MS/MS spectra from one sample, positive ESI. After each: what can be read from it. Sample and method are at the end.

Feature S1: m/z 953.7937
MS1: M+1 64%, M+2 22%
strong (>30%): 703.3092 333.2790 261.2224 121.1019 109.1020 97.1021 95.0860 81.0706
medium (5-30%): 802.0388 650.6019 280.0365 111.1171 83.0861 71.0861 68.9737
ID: Tentative composition C59H110KO6+. Retention 963 s.
Peaks: m/z 333.2790 C22H37O2+ | m/z 280.0365 C11H13KO6+• | m/z 261.2224 C18H29O+ | m/z 121.1019 C9H13+ | m/z 111.1171 C8H15+ | m/z 109.1020 C8H13+ | m/z 97.1021 C7H13+ | m/z 95.0860 C7H11+ | m/z 83.0861 C6H11+ | m/z 81.0706 C6H9+ | m/z 71.0861 C5H11+ | m/z 68.9737 CH2KO+

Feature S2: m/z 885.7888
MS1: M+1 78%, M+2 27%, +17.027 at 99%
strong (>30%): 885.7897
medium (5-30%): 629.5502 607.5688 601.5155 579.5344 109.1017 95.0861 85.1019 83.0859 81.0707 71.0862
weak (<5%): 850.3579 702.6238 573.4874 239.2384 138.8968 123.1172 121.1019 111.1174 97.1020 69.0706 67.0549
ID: Composition C55H106NaO6+; not identified further. Class: Glycerolipids. Retention 967 s.
Peaks: m/z 885.7897 C55H106NaO6+ precursor | m/z 629.5502 C39H74NaO4+ | m/z 607.5688 C39H75O4+ | m/z 579.5344 C35H72NaO4+ | m/z 573.4874 C35H66NaO4+ | m/z 239.2384 C16H31O+ | m/z 123.1172 C9H15+ | m/z 121.1019 C9H13+ | m/z 111.1174 C8H15+ | m/z 109.1017 C8H13+ | m/z 97.1020 C7H13+ | m/z 95.0861 C7H11+ | m/z 85.1019 C6H13+ | m/z 83.0859 C6H11+ | m/z 81.0707 C6H9+ | m/z 71.0862 C5H11+ | m/z 69.0706 C5H9+ | m/z 67.0549 C5H7+

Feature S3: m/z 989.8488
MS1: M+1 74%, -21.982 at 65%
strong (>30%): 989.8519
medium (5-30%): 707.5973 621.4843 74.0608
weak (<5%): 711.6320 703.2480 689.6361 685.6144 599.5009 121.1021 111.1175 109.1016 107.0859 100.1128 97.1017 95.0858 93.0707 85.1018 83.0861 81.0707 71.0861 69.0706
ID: Composition C63H114NaO6+; not identified further. This ion alone may not settle the call. Retention 971 s.

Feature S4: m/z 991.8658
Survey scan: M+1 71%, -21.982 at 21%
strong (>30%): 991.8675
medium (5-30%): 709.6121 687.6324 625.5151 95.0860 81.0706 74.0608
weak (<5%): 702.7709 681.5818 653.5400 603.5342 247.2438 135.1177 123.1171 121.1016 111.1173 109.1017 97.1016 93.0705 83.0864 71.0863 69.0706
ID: Composition C63H116NaO6+; not identified further. Class: Glycerolipids. Retention 987 s.
Peaks: m/z 991.8675 C63H116NaO6+ precursor | m/z 709.6121 C45H82NaO4+ | m/z 687.6324 C45H83O4+ | m/z 603.5342 C37H72NaO4+ | m/z 247.2438 C18H31+ | m/z 135.1177 C10H15+ | m/z 123.1171 C9H15+ | m/z 121.1016 C9H13+ | m/z 111.1173 C8H15+ | m/z 109.1017 C8H13+ | m/z 97.1016 C7H13+ | m/z 95.0860 C7H11+ | m/z 93.0705 C7H9+ | m/z 83.0864 C6H11+ | m/z 81.0706 C6H9+ | m/z 71.0863 C5H11+ | m/z 69.0706 C5H9+

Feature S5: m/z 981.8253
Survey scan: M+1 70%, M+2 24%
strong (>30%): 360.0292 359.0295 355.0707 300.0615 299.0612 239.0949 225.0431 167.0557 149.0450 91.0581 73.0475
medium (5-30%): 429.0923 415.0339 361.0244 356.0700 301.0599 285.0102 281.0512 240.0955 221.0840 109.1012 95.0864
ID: By mass alone: 109.1012 C8H13+, 95.0864 C7H11+. No formula scored well. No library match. Retention 989 s.

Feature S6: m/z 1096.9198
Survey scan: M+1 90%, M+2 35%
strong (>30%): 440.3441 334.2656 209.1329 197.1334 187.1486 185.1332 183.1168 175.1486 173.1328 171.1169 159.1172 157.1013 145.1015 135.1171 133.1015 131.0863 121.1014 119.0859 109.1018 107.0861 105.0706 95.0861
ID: By mass alone: 173.1328 C13H17+, 171.1169 C13H15+, 159.1172 C12H15+, 157.1013 C12H13+, 145.1015 C11H13+, 135.1171 C10H15+, 133.1015 C10H13+, 131.0863 C10H11+, 121.1014 C9H13+, 119.0859 C9H11+, 109.1018 C8H13+, 107.0861 C8H11+, 105.0706 C8H9+, 95.0861 C7H11+. No formula scored well. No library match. Retention 989 s.

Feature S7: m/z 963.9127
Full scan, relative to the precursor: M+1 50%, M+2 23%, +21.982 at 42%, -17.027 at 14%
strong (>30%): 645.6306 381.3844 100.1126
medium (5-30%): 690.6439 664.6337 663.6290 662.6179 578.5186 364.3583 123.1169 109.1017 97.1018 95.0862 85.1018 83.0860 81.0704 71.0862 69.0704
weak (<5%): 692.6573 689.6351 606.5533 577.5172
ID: Composition C61H120NO6+; not identified further. What was isolated is the M+1 isotope of that ion. Retention 1036 s.

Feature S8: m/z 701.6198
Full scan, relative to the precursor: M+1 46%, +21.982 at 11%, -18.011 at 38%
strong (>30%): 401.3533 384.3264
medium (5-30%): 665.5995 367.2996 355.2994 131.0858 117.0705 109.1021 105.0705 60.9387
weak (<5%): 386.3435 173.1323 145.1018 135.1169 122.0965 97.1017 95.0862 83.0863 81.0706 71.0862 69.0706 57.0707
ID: Tentative composition C44H81N2O4+. Retention 1038 s.
Peaks: m/z 665.5995 C44H77N2O2+ loss of 2 H2O | m/z 401.3533 C26H45N2O+ | m/z 384.3264 C26H42NO+ | m/z 367.2996 C26H39O+ | m/z 145.1018 C11H13+ | m/z 131.0858 C10H11+ | m/z 117.0705 C9H9+ | m/z 109.1021 C8H13+ | m/z 105.0705 C8H9+ | m/z 95.0862 C7H11+ | m/z 69.0706 C5H9+ | m/z 57.0707 C4H9+
Structure candidates for C44H80N2O4 [M+H]+, most likely first: CCCCCCC(O)CCCCCCCCCCC(=O)NCc1cccc(CNC(=O)CCCCCCCCCCC(O)CCCCCC)c1 0.32 | something else 0.68

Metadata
Source: Danio rerio
Mass spectrometer: Thermo Q Exactive HF-X Orbitrap
Genotype: wild type
Method: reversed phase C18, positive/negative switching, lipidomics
Time: 4 weeks
Material: muscle
Sample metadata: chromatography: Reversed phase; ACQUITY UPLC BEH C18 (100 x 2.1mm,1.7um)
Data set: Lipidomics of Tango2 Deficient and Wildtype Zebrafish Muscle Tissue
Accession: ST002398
